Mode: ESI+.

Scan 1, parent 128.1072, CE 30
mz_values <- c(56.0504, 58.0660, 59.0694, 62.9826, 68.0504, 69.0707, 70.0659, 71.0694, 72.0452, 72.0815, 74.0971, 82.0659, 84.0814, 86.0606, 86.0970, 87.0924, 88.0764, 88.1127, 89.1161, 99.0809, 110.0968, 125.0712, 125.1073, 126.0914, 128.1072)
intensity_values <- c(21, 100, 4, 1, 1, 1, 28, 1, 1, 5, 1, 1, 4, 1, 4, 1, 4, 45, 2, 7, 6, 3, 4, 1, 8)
label <- c("C3H6N+ loss of C4H8O", "C3H8N+ loss of C4H6O", NA, NA, NA, NA, "C4H8N+ loss of C3H6O", NA, NA, "C4H10N+ loss of C3H4O", NA, NA, NA, NA, "C5H12N+ loss of C2H2O", NA, "C4H10NO+ loss of C3H4", NA, NA, "C6H11O+ loss of CH3N", "C7H12N+ loss of H2O", NA, NA, NA, "precursor")
Call: Ion C7H14NO+, likely [M+H]+ of C7H13NO; structure open. (p = 0.86) The spectrum may be mixed. RT = 0.8 min

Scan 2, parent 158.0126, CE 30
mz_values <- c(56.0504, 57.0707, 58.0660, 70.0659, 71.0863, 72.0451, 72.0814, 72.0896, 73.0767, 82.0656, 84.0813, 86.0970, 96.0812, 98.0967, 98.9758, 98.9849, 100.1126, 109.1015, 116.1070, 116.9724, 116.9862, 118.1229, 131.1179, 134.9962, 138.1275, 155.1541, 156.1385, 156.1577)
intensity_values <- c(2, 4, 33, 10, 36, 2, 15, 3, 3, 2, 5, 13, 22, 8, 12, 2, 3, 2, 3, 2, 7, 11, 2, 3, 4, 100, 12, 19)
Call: No annotation. The spectrum may be mixed. RT = 0.8 min

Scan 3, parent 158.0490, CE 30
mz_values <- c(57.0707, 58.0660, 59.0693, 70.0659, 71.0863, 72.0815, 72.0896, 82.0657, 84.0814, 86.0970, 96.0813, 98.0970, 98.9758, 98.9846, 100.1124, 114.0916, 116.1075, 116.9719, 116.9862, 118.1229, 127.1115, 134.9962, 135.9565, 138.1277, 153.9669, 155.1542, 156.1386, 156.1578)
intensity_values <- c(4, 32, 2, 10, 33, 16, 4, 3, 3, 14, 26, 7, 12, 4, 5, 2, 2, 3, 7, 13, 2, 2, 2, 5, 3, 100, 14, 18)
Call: Small ions: 70.0659 C4H8N+. The spectrum may be mixed. RT = 0.8 min

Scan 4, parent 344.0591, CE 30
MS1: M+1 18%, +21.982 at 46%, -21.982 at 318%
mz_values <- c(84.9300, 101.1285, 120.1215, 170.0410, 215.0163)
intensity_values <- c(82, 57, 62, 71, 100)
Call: Ion formula C11H15NNaO10+; adduct and structure open. This ion alone may not settle the call. Some main peaks are unassigned, so the spectrum may be mixed. RT = 0.8 min

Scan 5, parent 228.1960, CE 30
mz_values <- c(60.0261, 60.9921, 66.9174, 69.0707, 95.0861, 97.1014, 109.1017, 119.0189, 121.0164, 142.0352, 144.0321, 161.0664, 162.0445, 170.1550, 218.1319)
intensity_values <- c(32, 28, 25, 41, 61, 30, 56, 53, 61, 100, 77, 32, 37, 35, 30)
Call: Ion formula C13H26NO2+; adduct and structure open. This scan alone may not settle the call. Some main peaks are unassigned, so the spectrum may be mixed. The spectrum may be mixed. RT = 0.8 min

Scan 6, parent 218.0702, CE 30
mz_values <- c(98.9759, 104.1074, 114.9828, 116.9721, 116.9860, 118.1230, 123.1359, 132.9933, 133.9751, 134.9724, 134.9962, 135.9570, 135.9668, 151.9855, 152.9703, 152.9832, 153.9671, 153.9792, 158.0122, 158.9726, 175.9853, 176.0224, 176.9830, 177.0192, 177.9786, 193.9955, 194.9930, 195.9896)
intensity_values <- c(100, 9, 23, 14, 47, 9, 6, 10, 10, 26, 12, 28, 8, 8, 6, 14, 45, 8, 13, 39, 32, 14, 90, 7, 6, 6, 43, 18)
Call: No annotation. The spectrum may be mixed. RT = 0.8 min

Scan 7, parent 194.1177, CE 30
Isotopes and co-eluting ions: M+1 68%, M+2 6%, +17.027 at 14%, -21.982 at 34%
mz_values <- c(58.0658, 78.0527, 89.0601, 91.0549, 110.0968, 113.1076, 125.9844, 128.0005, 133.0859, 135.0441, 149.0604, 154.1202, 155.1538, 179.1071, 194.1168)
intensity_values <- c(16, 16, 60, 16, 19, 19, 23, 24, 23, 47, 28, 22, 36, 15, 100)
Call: Neutral losses: C2H7N to 149.0604, C3H9N to 135.0441. Small ions: 113.1076 C6H13N2+, 110.0968 C7H12N+, 91.0549 C7H7+, 89.0601 C4H9O2+, 58.0658 C3H8N+. Commonly read as 91.0549 (benzyl or tropylium), 89.0601 (polyethylene glycol unit), though other structures fit. RT = 0.8 min

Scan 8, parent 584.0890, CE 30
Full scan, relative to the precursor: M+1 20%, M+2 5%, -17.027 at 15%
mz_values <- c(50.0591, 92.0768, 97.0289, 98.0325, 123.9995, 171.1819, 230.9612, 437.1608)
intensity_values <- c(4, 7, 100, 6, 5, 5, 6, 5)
label <- c(NA, NA, "C5H5O2+", NA, NA, NA, "C7H5O5P2+", NA)
Call: Best ion formula, uncertain: C15H28N3O17P2+. (p = 0.57). RT = 0.8 min

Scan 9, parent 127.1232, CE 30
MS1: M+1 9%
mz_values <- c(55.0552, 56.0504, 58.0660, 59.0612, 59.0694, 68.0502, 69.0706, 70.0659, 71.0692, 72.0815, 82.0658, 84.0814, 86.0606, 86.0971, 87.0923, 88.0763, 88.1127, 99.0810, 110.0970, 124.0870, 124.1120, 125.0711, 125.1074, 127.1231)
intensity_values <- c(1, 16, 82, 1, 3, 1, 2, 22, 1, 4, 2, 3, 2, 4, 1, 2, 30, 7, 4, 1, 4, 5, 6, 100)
label <- c(NA, "C3H6N+ loss of C4H9N", "C3H8N+ loss of C4H7N", NA, NA, NA, NA, "C4H8N+ loss of C3H7N", NA, "C4H10N+ loss of C3H5N", NA, "C5H10N+ loss of C2H5N", NA, "C5H12N+ loss of C2H3N", NA, NA, "C5H14N+ loss of C2HN", NA, "C7H12N+ loss of NH3", NA, NA, NA, NA, "precursor")
Call: Ion C7H15N2+, likely [M+H]+ of C7H14N2; structure open. (p = 0.71). RT = 0.8 min

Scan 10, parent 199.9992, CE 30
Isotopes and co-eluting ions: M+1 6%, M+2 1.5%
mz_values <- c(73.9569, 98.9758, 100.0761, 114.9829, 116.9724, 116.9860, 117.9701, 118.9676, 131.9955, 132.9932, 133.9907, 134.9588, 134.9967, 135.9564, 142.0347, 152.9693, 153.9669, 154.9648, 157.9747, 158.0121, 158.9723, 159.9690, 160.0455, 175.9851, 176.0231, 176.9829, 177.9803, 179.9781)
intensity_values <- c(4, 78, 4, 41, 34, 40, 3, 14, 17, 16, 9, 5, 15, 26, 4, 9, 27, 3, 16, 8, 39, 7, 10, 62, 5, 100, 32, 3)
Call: Reads as inorganic or metal-containing ion. (p = 0.80). RT = 0.8 min

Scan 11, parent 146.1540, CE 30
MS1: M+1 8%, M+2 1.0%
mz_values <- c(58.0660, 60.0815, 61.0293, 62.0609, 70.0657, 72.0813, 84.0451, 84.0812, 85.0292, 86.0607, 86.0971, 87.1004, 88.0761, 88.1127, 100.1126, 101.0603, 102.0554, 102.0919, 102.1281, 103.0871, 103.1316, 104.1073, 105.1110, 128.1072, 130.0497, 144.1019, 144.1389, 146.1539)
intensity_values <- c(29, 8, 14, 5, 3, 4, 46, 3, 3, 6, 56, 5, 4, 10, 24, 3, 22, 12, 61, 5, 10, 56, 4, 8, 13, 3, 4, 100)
label <- c("C3H8N+ loss of C5H12O", "C3H10N+ loss of C5H10O", NA, "C2H8NO+ loss of C6H12", "C4H8N+ loss of C4H12O", "C4H10N+ loss of C4H10O", NA, "C5H10N+ loss of C3H10O", NA, NA, "C5H12N+ loss of C3H8O", NA, "C4H10NO+ loss of C4H10", "C5H14N+ loss of C3H6O", "C6H14N+ loss of C2H6O", NA, NA, "C5H12NO+ loss of C3H8", "C6H16N+ loss of C2H4O", NA, NA, "C5H14NO+ loss of C3H6", NA, NA, NA, NA, NA, "precursor")
Call: Ion C8H20NO+, likely [M+H]+ of C8H19NO; structure open. (p = 0.76). RT = 0.8 min

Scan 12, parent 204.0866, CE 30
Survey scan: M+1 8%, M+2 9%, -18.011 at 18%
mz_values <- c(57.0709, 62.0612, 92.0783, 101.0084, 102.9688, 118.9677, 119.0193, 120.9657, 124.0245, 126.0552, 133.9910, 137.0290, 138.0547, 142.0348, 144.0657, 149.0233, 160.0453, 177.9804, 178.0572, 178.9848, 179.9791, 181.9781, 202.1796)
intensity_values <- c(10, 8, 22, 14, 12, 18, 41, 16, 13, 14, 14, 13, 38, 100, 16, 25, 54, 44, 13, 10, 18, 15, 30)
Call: Ion formula C8H14NO5+; adduct and structure open. This scan alone may not settle the call. Some main peaks are unassigned, so the spectrum may be mixed. RT = 0.8 min

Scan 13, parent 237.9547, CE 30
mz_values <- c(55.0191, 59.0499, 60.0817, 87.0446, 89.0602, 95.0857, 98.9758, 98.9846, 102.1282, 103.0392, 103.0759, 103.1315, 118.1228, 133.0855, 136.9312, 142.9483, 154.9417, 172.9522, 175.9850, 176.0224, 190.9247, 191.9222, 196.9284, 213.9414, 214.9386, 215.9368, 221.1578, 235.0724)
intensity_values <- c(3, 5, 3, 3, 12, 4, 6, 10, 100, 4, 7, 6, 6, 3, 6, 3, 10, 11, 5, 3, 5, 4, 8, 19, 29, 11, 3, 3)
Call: Reads as inorganic or metal-containing ion. (p = 0.80) The spectrum may be mixed. RT = 0.9 min

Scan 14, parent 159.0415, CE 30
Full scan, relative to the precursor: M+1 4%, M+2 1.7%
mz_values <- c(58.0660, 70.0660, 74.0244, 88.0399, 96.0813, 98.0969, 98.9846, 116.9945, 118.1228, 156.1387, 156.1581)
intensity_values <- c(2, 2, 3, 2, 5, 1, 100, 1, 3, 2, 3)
label <- c(NA, NA, NA, NA, NA, NA, "H4O4P+ loss of C3H8O", NA, NA, NA, NA)
Call: Best ion formula, uncertain: C3H12O5P+. (p = 0.62). RT = 0.9 min

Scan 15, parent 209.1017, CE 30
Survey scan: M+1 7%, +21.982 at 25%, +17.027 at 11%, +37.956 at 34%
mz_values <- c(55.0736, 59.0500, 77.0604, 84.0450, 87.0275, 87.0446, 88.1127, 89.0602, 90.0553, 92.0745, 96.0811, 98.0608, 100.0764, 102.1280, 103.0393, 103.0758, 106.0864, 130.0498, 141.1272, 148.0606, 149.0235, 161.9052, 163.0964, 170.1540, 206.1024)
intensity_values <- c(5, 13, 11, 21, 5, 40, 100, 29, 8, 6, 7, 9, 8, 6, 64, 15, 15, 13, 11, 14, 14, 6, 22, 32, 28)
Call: Best ion formula, uncertain: C8H17O6+. This spectrum alone may not be enough to confirm it. Some main peaks are unassigned, so the spectrum may be mixed. RT = 0.9 min

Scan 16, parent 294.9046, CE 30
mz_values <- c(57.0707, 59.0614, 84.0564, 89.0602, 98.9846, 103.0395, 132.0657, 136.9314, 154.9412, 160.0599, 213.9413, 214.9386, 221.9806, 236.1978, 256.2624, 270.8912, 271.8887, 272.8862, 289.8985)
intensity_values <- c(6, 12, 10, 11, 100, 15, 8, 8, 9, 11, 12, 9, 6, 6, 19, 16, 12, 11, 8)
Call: Small ions: 89.0602 C4H9O2+, 57.0707 C4H9+. The spectrum may be mixed. RT = 0.9 min

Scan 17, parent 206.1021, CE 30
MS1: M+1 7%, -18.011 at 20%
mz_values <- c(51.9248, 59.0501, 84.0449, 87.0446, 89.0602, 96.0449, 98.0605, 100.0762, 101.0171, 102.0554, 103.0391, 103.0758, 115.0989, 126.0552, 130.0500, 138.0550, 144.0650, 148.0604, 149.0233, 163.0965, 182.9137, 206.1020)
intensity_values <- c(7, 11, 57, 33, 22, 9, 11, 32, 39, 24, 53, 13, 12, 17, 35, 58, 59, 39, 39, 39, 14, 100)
label <- c(NA, "C3H7O+", "C4H6NO+", "C4H7O2+", "C4H9O2+", "C5H6NO+", "C5H8NO+", "C5H10NO+", NA, "C4H8NO2+", "C4H7O3+", "C5H11O2+", NA, "C6H8NO2+ loss of C2H8O3", "C5H8NO3+ loss of C3H8O2", "C7H8NO2+ loss of CH8O3", NA, "C5H10NO4+ loss of C3H6O", NA, "C7H15O4+ loss of HNCO", NA, "precursor")
Call: Ion C8H16NO5+, likely [M+H]+ of C8H15NO5; structure open. (p = 0.79). RT = 0.9 min.
Structure candidates for C8H15NO5 [M+H]+, most likely first: CC(CO)NC(CCC(=O)O)C(=O)O (0.18) | 4-amino-5-(2-methoxyethoxy)-5-oxopentanoic acid, COCCOC(=O)C(N)CCC(=O)O (0.06) | 2-amino-5-(2-methoxyethoxy)-5-oxopentanoic acid, COCCOC(=O)CCC(N)C(=O)O (0.04) | not listed (0.72)

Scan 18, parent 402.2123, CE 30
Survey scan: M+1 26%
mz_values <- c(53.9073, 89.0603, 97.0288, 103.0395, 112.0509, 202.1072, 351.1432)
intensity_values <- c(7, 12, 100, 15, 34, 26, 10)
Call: Small ions: 112.0509 C4H6N3O+, 103.0395 C4H7O3+, 97.0288 C5H5O2+, 89.0603 C4H9O2+. RT = 0.9 min

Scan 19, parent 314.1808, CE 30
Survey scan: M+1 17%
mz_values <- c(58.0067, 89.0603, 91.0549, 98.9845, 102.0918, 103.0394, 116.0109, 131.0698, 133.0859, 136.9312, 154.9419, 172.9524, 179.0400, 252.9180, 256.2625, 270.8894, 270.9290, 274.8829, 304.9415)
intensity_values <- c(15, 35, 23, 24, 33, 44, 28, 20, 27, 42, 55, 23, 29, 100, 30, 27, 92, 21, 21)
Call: Small ions: 103.0394 C4H7O3+, 102.0918 C5H12NO+, 91.0549 C7H7+, 89.0603 C4H9O2+. Commonly read as 91.0549 (benzyl or tropylium), 89.0603 (polyethylene glycol unit), though other structures fit. RT = 0.9 min

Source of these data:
Sample origin: Homo sapiens
Instrument: Thermo Q Exactive Orbitrap
Strain: mobilized peripheral blood CD34+ cells
Material: cultured cells
Run details: group: mPB-CD34+; chromatography: Reversed phase; ACQUITY UPLC HSS T3 (150 x 2.1mm,1.8um)
Project: IFN-inducible phospholipid levels govern endosomal antiviral immunity
Accession: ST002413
